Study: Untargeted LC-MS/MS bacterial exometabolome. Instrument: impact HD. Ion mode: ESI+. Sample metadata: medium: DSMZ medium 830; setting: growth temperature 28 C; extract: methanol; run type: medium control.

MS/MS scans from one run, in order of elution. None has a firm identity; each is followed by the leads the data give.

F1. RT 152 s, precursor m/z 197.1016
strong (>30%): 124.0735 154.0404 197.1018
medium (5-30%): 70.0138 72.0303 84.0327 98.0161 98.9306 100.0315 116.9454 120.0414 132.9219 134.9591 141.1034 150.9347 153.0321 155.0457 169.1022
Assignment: Not annotated.

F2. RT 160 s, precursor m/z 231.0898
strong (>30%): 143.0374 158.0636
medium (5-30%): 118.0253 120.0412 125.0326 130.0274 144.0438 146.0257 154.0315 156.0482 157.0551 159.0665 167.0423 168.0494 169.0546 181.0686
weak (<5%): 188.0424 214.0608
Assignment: Candidate ion formulas, none certain: C8H15N4O2S+ (score 0.37, explains 52%).

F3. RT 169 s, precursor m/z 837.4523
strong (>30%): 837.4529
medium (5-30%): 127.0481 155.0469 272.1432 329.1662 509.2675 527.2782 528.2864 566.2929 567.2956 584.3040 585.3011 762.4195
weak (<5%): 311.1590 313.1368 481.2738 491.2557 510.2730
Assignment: Losses from the precursor: C2H5NO2 to 762.4195.

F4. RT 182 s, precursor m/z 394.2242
strong (>30%): 120.0413 136.0394 155.0852 [C12H11+] 158.0639
medium (5-30%): 72.0304 86.0490 104.0101 110.0305 114.0503 128.0685 129.0645 137.0429 159.0638 [C7H11O4+] 166.0549 168.0499 [C4H10NO6+] 203.0947 235.1272 263.1201
Assignment: Tentative composition C21H32NO6+.

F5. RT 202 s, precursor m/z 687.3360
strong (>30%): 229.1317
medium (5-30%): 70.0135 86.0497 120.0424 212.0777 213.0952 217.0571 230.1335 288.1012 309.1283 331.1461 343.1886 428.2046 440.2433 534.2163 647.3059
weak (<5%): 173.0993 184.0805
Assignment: Not annotated.

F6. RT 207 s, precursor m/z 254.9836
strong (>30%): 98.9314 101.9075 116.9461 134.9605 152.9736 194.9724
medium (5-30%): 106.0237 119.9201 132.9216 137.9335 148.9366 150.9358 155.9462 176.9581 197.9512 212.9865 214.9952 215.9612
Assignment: Likely inorganic or metal-containing ion.

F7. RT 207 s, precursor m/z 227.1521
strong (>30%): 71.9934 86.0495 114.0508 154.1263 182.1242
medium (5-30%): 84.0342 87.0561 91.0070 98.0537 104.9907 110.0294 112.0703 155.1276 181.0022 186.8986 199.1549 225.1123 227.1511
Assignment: No confident match or formula.

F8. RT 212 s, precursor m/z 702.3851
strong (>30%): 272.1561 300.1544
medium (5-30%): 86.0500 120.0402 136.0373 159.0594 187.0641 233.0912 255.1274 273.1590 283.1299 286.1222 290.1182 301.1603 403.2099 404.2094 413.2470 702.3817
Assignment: Unassigned.

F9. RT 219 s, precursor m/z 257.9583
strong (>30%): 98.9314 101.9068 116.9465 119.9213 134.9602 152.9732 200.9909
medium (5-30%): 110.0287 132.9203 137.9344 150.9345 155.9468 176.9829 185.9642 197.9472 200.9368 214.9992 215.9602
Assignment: Likely inorganic or metal-containing ion.

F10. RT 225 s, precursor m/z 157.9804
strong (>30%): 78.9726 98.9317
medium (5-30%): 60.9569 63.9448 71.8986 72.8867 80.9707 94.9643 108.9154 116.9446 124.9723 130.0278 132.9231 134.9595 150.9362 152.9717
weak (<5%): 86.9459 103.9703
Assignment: Likely inorganic or metal-containing ion.

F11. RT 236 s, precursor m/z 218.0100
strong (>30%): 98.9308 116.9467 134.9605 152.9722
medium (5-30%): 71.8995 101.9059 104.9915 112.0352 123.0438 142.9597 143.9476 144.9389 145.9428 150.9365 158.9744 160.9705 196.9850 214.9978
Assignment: Likely inorganic or metal-containing ion.

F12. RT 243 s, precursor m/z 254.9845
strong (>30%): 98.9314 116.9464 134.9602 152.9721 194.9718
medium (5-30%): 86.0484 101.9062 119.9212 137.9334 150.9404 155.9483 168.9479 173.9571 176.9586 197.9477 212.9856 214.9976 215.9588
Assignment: Likely inorganic or metal-containing ion.

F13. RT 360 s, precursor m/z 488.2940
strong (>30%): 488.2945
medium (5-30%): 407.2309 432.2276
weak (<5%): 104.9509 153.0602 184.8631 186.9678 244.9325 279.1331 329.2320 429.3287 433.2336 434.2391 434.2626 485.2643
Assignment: Losses from the precursor: 3 H2O to 434.2626, C4H8 to 432.2276.

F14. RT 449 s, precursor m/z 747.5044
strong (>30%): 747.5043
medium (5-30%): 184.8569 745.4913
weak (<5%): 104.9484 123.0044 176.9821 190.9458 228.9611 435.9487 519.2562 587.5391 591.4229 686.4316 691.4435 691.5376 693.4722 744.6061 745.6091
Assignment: Losses from the precursor: 3 H2O to 693.4722, C4H8 to 691.4435.

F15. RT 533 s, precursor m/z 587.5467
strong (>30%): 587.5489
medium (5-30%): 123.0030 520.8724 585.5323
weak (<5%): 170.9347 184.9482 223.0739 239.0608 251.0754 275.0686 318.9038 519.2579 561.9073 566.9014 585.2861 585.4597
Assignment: Likely inorganic or metal-containing ion. A better scan would help confirm this.
